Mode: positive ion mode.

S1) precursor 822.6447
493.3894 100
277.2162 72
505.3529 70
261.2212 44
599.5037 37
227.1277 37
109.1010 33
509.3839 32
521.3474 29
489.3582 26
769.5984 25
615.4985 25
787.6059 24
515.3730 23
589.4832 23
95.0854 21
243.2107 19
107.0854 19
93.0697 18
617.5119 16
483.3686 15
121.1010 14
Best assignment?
Neutral losses: H2O + NH3 to 787.6059. Fragments: 505.3529 C30H49O6+, 493.3894 C30H53O5+, 277.2162 C18H29O2+. Ion formula probably C48H88NO9+. Observed at 372 s. Energy setting: 35.

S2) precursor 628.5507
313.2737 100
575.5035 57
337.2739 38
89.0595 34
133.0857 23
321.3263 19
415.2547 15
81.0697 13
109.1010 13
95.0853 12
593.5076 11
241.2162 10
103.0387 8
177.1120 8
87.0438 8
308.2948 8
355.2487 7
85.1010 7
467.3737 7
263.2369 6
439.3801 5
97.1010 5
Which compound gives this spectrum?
Peaks explained: 575.5035 C37H67O4+, 313.2737 C19H37O3+. Ion formula probably C37H74NO6+. The spectrum may be mixed. Observed at 373 s. Energy setting: 35.

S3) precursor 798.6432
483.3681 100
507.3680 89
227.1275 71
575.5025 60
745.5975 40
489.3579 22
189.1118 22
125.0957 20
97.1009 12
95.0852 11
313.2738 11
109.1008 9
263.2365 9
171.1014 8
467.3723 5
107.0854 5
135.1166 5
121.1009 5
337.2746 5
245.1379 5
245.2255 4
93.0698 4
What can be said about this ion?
Peaks explained: 575.5025 C37H67O4+, 483.3681 C28H51O6+, 227.1275 C12H19O4+. Ion formula probably C46H88NO9+. (p = 0.69). Observed at 373 s. Energy setting: 35.

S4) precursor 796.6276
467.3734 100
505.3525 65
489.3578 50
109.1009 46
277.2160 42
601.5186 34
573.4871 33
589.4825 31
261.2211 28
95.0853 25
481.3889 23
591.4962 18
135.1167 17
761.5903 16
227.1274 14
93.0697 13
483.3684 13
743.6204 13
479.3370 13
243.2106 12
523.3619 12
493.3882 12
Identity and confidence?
Neutral losses: H2O + NH3 to 761.5903. Ion formula probably C46H86NO9+. This ion alone may not settle the call. (p = 0.50). Observed at 373 s. Energy setting: 35.

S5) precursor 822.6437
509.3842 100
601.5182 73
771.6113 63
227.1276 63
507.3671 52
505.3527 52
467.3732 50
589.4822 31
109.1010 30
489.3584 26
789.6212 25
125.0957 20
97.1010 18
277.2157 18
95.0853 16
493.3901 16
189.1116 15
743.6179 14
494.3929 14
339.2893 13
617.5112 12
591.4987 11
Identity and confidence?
Fragments with one fitting formula: 125.0957 C8H13O+, 109.1010 C8H13+, 97.1010 C7H13+. Formula: undetermined. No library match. Observed at 373 s. Energy setting: 35.

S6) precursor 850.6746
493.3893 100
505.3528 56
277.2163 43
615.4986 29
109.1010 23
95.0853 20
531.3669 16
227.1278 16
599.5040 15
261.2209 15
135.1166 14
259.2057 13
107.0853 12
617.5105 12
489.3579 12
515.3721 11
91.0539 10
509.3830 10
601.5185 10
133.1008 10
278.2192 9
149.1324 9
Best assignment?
Peaks explained: 615.4986 C39H67O5+, 505.3528 C30H49O6+, 493.3893 C30H53O5+, 277.2163 C18H29O2+. Ion formula probably C50H92NO9+. (p = 0.66). Observed at 373 s. Energy setting: 35.

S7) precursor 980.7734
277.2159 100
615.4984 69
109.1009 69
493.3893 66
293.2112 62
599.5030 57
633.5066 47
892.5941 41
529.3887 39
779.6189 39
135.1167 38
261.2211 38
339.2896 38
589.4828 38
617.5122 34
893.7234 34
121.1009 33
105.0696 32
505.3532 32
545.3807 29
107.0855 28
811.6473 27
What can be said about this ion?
Fragments with one fitting formula: 109.1009 C8H13+, 107.0855 C8H11+, 105.0696 C8H9+. Formula: undetermined. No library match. Observed at 373 s. Energy setting: 35.

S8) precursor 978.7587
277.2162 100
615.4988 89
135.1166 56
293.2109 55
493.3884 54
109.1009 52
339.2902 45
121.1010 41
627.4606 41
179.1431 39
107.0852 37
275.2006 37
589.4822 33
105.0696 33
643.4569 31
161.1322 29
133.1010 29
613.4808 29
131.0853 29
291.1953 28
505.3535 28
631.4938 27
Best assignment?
Fragments with one fitting formula: 109.1009 C8H13+, 107.0852 C8H11+, 105.0696 C8H9+. Formula: undetermined. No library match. Observed at 374 s. Energy setting: 35.

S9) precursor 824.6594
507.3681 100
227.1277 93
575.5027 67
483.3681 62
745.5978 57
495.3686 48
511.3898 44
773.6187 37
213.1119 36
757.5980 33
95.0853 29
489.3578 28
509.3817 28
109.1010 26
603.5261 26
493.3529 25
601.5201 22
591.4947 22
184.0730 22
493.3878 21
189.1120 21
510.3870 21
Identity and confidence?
Ion formula probably C48H90NO9+. A better scan would help confirm this. (p = 0.77). Observed at 374 s. Energy setting: 35.

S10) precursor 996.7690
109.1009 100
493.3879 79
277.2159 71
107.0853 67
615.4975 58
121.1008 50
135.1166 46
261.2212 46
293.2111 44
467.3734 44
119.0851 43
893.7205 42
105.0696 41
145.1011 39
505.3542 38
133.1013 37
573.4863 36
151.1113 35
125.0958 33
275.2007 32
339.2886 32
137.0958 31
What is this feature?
Fragments with one fitting formula: 119.0851 C9H11+, 109.1009 C8H13+, 107.0853 C8H11+. Formula: undetermined. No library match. Observed at 374 s. Energy setting: 35.

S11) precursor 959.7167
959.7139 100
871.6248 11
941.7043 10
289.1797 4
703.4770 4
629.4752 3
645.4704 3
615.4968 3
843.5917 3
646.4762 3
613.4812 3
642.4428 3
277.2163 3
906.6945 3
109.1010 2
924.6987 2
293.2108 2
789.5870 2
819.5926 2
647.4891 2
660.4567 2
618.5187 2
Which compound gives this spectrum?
Neutral losses: H2O to 941.7043. Fragments with one fitting formula: 109.1010 C8H13+. Formula: undetermined. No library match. Observed at 374 s. Energy setting: 35.

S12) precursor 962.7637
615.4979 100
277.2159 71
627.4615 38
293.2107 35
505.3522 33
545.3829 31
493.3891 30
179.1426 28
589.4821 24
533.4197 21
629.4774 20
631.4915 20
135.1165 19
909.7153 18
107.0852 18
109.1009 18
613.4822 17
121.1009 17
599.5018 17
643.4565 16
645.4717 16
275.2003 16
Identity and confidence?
Peaks explained: 615.4979 C39H67O5+, 545.3829 C33H53O6+, 505.3522 C30H49O6+, 493.3891 C30H53O5+, 293.2107 C18H29O3+, 277.2159 C18H29O2+. Ion formula probably C57H104NO10+. Observed at 375 s. Energy setting: 35.

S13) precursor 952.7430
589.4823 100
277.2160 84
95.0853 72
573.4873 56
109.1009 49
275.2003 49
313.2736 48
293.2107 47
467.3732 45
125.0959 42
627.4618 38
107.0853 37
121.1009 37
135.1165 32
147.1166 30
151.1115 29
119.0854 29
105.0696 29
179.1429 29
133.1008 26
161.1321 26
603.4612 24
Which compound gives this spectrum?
Fragments with one fitting formula: 125.0959 C8H13O+, 109.1009 C8H13+, 95.0853 C7H11+. Formula: undetermined. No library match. Observed at 375 s. Energy setting: 35.

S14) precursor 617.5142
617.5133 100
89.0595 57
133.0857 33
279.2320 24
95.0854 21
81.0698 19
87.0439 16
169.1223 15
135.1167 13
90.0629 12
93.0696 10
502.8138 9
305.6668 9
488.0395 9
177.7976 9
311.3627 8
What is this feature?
Ion formula probably C39H69O5+. A better scan would help confirm this. (p = 0.80) The spectrum may be mixed. Observed at 375 s. Energy setting: 35.

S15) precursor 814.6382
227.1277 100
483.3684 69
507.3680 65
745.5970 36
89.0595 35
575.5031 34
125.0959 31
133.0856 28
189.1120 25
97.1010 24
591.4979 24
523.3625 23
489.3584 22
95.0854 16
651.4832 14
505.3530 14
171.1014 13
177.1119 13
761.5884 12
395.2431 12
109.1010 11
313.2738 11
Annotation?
Assigned ions: 575.5031 C37H67O4+, 483.3684 C28H51O6+, 227.1277 C12H19O4+. Ion formula probably C46H88NO10+. The spectrum may be mixed. Observed at 375 s. Energy setting: 35.

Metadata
Source: Homo sapiens
Instrument: Obitrap ID-X Tribrid
Study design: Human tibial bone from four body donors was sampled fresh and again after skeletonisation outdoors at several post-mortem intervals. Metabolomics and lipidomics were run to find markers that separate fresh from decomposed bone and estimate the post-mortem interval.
Time: 872 days post-mortem
Material: tibial bone
Method: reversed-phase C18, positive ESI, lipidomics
Clinical group: deceased body donor
Decomposition stage: Skeletonised
Title: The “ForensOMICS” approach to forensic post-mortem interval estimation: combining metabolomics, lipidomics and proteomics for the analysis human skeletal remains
